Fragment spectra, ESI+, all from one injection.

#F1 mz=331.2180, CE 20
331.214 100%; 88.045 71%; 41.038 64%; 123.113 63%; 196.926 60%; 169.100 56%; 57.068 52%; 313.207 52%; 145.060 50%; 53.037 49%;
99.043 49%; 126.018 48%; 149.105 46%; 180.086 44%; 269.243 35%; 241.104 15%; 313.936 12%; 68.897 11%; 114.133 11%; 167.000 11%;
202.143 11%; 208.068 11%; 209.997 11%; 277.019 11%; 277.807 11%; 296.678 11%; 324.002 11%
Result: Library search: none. Formula: undetermined. Neutral losses: H2O to 313.207. Low-mass fragments fit 57.068 C4H9+, 41.038 C3H5+. The spectrum may be mixed. Elutes at 11.3 min.

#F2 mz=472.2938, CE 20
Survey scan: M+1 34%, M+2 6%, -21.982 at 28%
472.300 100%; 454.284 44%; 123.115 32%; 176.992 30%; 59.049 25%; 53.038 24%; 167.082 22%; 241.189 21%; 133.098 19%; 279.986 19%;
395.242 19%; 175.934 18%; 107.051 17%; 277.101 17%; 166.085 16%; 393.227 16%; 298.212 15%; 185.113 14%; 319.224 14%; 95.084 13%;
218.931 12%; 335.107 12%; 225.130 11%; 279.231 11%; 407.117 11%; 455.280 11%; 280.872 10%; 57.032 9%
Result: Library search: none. Formula: undetermined. Neutral losses: H2O to 454.284. Low-mass fragments fit 59.049 C3H7O+, 57.032 C3H5O+. Elutes at 11.3 min.

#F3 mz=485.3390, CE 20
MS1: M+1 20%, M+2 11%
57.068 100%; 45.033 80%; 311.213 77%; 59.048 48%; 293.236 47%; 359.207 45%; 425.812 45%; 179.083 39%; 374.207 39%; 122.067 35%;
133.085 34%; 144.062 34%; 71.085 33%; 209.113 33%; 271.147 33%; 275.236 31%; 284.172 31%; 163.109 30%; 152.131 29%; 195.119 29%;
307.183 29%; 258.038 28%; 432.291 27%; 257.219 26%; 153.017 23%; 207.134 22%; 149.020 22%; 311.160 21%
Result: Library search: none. Formula: undetermined. Low-mass fragments fit 71.085 C5H11+, 59.048 C3H7O+, 57.068 C4H9+, 45.033 C2H5O+. Elutes at 11.3 min.

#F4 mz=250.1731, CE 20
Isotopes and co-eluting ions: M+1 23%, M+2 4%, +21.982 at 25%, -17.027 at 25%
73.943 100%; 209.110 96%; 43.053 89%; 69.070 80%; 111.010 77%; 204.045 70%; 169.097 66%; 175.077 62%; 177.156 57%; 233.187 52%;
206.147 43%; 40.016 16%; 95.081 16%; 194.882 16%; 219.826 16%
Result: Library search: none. Formula: undetermined. Low-mass fragments fit 43.053 C3H7+, 40.016 C2H2N+. Elutes at 11.3 min.

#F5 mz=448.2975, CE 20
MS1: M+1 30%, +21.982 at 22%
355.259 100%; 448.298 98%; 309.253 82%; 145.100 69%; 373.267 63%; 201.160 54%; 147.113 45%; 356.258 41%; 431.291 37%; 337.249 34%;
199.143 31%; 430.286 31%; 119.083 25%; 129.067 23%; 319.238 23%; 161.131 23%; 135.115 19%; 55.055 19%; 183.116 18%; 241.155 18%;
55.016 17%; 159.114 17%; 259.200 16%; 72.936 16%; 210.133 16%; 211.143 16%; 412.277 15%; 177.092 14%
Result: Best ion formula, uncertain: C26H42NO5+. A better scan would help confirm this. Elutes at 11.3 min.

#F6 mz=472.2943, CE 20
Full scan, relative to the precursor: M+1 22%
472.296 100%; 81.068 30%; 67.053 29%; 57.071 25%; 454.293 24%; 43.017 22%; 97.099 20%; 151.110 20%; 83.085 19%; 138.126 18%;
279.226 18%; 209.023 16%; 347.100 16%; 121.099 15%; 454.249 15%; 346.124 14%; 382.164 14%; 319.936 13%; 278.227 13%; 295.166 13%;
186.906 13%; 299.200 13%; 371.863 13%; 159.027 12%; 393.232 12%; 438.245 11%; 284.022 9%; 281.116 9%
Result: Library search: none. Formula: undetermined. Low-mass fragments fit 97.099 C7H13+, 83.085 C6H11+, 57.071 C4H9+, 43.017 C2H3O+. Elutes at 11.3 min.

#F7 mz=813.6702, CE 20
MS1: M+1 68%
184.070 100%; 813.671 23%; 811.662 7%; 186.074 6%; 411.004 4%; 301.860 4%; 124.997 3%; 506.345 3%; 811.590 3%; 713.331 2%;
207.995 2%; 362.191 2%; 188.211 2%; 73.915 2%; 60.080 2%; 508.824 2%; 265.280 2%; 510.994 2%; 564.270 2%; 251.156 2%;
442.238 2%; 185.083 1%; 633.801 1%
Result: Best ion formula, uncertain: C47H94N2O6P+. Elutes at 11.3 min.

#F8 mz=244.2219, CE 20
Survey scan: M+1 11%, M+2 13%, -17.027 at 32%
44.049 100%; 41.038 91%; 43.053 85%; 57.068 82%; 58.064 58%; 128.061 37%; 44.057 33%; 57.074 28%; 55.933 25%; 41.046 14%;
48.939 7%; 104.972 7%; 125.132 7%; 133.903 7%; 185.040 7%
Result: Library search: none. Formula: undetermined. Low-mass fragments fit 44.049 C2H6N+, 43.053 C3H7+, 41.038 C3H5+. Elutes at 11.3 min.

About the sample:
Species: Homo sapiens
Acquired on: Bruker TIMS tof MS
Preparation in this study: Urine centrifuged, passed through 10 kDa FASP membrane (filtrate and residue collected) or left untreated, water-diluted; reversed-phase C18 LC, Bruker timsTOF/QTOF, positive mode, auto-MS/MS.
Sample metadata: extract: untreated raw urine; material: urine; chromatography: Reversed phase; Bruker Intensity Solo 1.8 C18-2 (2.1 × 100 mm 1.8 μm 90 Å); factor: Metabolite peak Area; sample source: Urine
Dataset: Evaluation of FASP protocol for a mass spectrometry based multiomics analysis of urine sample
Accession: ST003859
